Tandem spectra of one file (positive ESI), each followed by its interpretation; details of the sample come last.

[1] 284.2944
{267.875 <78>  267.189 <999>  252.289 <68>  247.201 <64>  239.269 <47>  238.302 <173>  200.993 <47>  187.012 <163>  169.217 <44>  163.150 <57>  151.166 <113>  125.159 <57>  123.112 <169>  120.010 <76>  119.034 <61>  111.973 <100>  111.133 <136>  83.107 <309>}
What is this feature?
The ion is C18H38NO+. Some main peaks are unassigned, so the spectrum may be mixed. Eluted at 42.2 min.

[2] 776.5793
{758.766 <371>  184.073 <999>[C5H15NO4P+]}
Best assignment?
Ion formula probably C42H83NO9P+. Likely class: Glycerophospholipids. Confidence 0.79. Eluted at 42.7 min.

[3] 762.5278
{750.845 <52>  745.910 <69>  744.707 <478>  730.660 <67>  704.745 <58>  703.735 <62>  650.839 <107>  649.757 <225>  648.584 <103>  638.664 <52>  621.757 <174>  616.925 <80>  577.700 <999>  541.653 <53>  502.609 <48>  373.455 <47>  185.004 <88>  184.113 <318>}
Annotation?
The ion is C40H77NO10P+. This scan alone may not settle the call. Some main peaks are unassigned, so the spectrum may be mixed. Eluted at 41.8 min.

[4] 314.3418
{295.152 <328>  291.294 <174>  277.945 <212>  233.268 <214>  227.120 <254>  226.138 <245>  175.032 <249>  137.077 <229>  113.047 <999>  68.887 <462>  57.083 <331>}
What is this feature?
Ion formula probably C20H44NO+. This scan alone may not settle the call. Some main peaks are unassigned, so the spectrum may be mixed. Eluted at 42.3 min.

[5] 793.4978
{483.247 <158>  457.232 <761>[C21H39NaO7P+]  431.216 <149>[C19H37NaO7P+]  385.271 <79>  363.289 <208>  359.255 <251>[C21H36NaO3+]  337.273 <999>  311.258 <227>  195.003 <89>[C3H9NaO6P+]  120.966 <494>}
What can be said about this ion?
Ion formula probably C42H75NaO10P+. Eluted at 41.7 min.

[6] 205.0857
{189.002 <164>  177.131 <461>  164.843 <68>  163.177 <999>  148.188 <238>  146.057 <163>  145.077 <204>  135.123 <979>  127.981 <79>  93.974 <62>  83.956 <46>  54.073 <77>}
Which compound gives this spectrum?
Ion formula probably C12H13O3+. This scan alone may not settle the call. Some main peaks are unassigned, so the spectrum may be mixed. Eluted at 42.8 min.

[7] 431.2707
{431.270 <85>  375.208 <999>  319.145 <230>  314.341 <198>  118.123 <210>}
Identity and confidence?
Precursor loses C4H8 to 375.208. Low-mass fragments fit 118.123 C6H16NO+. Eluted at 42.3 min.

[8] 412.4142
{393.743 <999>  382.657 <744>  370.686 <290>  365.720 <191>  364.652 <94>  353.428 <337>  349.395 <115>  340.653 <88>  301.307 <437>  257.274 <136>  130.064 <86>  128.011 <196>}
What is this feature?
The ion is C26H54NO2+. This scan alone may not settle the call. Some main peaks are unassigned, so the spectrum may be mixed. Eluted at 42.1 min.

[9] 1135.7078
{504.514 <40>[C34H66NO+]  282.279 <149>[C18H36NO+]  274.092 <81>[C11H16NO7+]  264.268 <999>[C18H34N+]  252.268 <104>[C17H34N+]  167.034 <47>[C8H7O4+]  121.028 <52>[C7H5O2+]}
Identity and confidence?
Tentatively GM3 d18:1/16:0, CCCCCCCCCCCCCC=CC(O)C(COC1OC(CO)C(OC2OC(CO)C(O)C(OC3(C(=O)O)CC(O)C(NC(C)=O)C(C(O)C(O)CO)O3)C2O)C(O)C1O)NC(=O)CCCCCCCCCCCCCCC or a related isomer (C57H104N2O21, [M+H-H2O]+). Likely class: Sphingolipids. Confidence 0.51. Eluted at 42.8 min.
Possible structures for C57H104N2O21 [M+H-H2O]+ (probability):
- GM3 d18:1/16:0, CCCCCCCCCCCCCC=CC(O)C(COC1OC(CO)C(OC2OC(CO)C(O)C(OC3(C(=O)O)CC(O)C(NC(C)=O)C(C(O)C(O)CO)O3)C2O)C(O)C1O)NC(=O)CCCCCCCCCCCCCCC (0.30)
- other (0.70)

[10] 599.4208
{599.423 <401>[precursor]  543.360 <999>[C33H52O4P+ (C4H8 lost)]  487.297 <847>[C29H44O4P+]  431.235 <101>[C25H36O4P+]  314.342 <74>  286.310 <75>}
What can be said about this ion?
Ion C37H60O4P+, likely [M+H]+ of C37H59O4P; structure open. Confidence 0.84. Eluted at 41.9 min.

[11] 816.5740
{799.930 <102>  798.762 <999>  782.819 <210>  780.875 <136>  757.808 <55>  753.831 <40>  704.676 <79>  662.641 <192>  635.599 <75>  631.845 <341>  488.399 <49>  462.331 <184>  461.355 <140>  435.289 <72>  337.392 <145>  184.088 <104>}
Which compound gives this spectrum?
Ion formula probably C44H83NO10P+. This scan alone may not settle the call. Some main peaks are unassigned, so the spectrum may be mixed. Eluted at 42.9 min.

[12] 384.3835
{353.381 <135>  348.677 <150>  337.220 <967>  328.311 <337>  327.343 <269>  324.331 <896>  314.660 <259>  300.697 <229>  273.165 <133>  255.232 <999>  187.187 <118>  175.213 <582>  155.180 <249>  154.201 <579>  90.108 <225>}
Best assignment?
The ion is C24H50NO2+. Some main peaks are unassigned, so the spectrum may be mixed. Eluted at 41.8 min.

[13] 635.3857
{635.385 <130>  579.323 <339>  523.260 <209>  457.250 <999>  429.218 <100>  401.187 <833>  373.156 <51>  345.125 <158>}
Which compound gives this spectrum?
Formula candidates: C39H56O5P+ (100% of fragment height). Precursor loses C4H8 to 579.323. Eluted at 42.8 min.

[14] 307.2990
{307.299 <999>[precursor]  289.289 <231>[C21H37+ (H2O lost)]  251.047 <21>  250.228 <26>  205.195 <20>[C15H25+]  191.179 <22>[C14H23+]  178.159 <38>  177.164 <26>[C13H21+]  163.148 <43>[C12H19+]  151.148 <19>[C11H19+]  149.132 <56>[C11H17+]  138.127 <41>  137.132 <40>[C10H17+]  135.117 <64>[C10H15+]  125.132 <28>[C9H17+]  123.117 <79>[C9H15+]  121.101 <58>[C9H13+]  111.117 <81>[C8H15+]  109.101 <104>[C8H13+]  107.085 <22>[C8H11+]  97.101 <127>[C7H13+]  95.086 <113>[C7H11+]}
Which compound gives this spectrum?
The ion is C21H39O+. Confidence 1.00. Eluted at 41.9 min.

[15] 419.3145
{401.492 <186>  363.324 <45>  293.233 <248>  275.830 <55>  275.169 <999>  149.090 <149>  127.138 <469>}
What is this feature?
Ion formula probably C26H43O4+. This scan alone may not settle the call. Some main peaks are unassigned, so the spectrum may be mixed. Eluted at 42.4 min.

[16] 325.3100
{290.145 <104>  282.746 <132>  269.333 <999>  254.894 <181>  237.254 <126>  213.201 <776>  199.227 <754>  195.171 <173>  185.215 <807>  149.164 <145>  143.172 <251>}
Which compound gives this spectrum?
The ion is C21H41O2+. This scan alone may not settle the call. Some main peaks are unassigned, so the spectrum may be mixed. Eluted at 41.8 min.

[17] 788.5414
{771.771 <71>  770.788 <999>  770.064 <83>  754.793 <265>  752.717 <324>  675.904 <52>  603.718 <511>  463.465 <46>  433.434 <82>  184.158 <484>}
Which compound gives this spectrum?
Ion formula probably C42H79NO10P+. This scan alone may not settle the call. Some main peaks are unassigned, so the spectrum may be mixed. Eluted at 42.7 min.

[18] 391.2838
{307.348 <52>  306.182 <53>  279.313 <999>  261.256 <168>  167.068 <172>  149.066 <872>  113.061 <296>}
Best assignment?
Ion formula probably C24H39O4+. Some main peaks are unassigned, so the spectrum may be mixed. Eluted at 42.8 min.

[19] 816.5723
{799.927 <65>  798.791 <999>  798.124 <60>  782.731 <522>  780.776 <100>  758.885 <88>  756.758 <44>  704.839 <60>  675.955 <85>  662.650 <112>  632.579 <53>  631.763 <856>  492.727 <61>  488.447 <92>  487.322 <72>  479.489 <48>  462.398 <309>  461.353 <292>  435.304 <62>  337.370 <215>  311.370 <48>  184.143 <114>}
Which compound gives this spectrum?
Ion formula probably C44H83NO10P+. This scan alone may not settle the call. Eluted at 41.9 min.

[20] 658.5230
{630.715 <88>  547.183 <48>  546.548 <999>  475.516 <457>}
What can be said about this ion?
Reads as inorganic or metal-containing ion. This scan alone may not settle the call. Confidence 0.76. Eluted at 41.9 min.

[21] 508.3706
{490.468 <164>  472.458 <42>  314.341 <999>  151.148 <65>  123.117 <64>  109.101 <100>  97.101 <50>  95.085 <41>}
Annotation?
Low-mass fragments fit 151.148 C11H19+, 123.117 C9H15+, 109.101 C8H13+. Eluted at 41.8 min.

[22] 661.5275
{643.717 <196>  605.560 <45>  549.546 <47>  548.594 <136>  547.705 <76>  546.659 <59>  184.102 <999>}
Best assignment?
Probably SM 31:1;O2, C36H73N2O6P, as [M+H]+. This scan alone may not settle the call. Confidence 0.80. Eluted at 41.9 min.

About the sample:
Sample origin: Homo sapiens
Mass spectrometer: LTQ Orbitrap Velos
Study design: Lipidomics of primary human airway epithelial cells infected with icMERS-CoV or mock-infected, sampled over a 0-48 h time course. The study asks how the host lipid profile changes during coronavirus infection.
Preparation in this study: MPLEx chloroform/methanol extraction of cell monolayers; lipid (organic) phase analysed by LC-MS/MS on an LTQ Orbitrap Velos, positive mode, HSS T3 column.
Time: 24 h
Treatment: mock infection
Material: primary human airway epithelial cells
Method: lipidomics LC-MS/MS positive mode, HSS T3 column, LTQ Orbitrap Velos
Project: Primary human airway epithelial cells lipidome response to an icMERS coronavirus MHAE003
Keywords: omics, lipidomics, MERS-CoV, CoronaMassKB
